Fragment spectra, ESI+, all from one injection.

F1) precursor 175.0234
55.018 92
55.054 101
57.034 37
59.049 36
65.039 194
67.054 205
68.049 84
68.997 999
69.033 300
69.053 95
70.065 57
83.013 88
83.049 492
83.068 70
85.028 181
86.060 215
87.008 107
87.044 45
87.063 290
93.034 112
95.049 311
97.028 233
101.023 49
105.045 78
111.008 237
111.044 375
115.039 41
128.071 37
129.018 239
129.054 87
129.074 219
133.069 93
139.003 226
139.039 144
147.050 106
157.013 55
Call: Likely formula C6H6O6 ([M+H]+, ion C6H7O6+). The spectrum may be mixed. Retention time: 0.6 min. Collision energy 60.
Structure candidates, most likely first: 3,4-dihydroxyhexa-2,4-dienedioic acid, O=C(O)C=C(O)C(O)=CC(=O)O as [M+H]+ 0.08 | Citric acid, O=C(O)CC(O)(CC(=O)O)C(=O)O as [M+H-H2O]+ 0.07 | something else 0.85
Fragment ions: 55.018 = C3H3O+ | 68.997 = C3HO2+ | 69.033 = C4H5O+ | 83.013 = C4H3O2+ (C2H4O4 lost) | 85.028 = C4H5O2+ (C2H2O4 lost) | 87.008 = C3H3O3+ (C3H4O3 lost) | 87.044 = C4H7O2+ (C2O4 lost) | 97.028 = C5H5O2+ (CH2O4 lost) | 101.023 = C4H5O3+ (C2H2O3 lost) | 111.008 = C5H3O3+ (CH2O2 + H2O lost) | 129.018 = C5H5O4+ (CH2O2 lost) | 157.013 = C6H5O5+ (H2O lost)

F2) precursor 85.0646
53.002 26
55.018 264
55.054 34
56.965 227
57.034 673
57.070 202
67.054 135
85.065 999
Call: Likely formula C5H8O ([M+H]+, ion C5H9O+). The spectrum may be mixed. Retention time: 0.6 min. Collision energy 60.
Structure candidates, most likely first: Cyclopentanone, O=C1CCCC1 as [M+H]+ 0.05 | 4-pentenal, C=CCCC=O as [M+H]+ 0.05 | 3-Hydroxy-2-pentanone, CCC(O)C(C)=O as [M+H-H2O]+ 0.05 | something else 0.85
Fragment ions: 55.018 = C3H3O+ (C2H6 lost) | 55.054 = C4H7+ (CH2O lost) | 57.034 = C3H5O+ (C2H4 lost) | 57.070 = C4H9+ (CO lost) | 67.054 = C5H7+ (H2O lost) | 85.065 = precursor

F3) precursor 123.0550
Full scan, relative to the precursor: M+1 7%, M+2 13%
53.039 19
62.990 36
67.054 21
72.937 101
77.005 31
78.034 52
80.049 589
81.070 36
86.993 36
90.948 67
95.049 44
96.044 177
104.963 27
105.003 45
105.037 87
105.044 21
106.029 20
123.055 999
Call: [M+H]+ of C6H6N2O, probably Nicotinamide, NC(=O)c1cccnc1. Retention time: 0.6 min. Collision energy 60.
Structure candidates for C6H6N2O [M+H]+, most likely first: Nicotinamide, NC(=O)c1cccnc1 0.85 | something else 0.15
Fragment ions: 78.034 = C5H4N+ (CH3NO lost) | 80.049 = C5H6N+ (HNCO lost) | 96.044 = C5H6NO+ (HCN lost) | 123.055 = precursor

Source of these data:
Organism or sample type: Quercus ilex
MS platform: Thermo Q Exactive Orbitrap
Sample metadata: material: leaf; method: positive mode; time: day 12; treatment: control (watered, not inoculated); chromatography: Reversed phase; ACQUITY UPLC BEH C18 (100 x 2.1mm,1.7um)
Title: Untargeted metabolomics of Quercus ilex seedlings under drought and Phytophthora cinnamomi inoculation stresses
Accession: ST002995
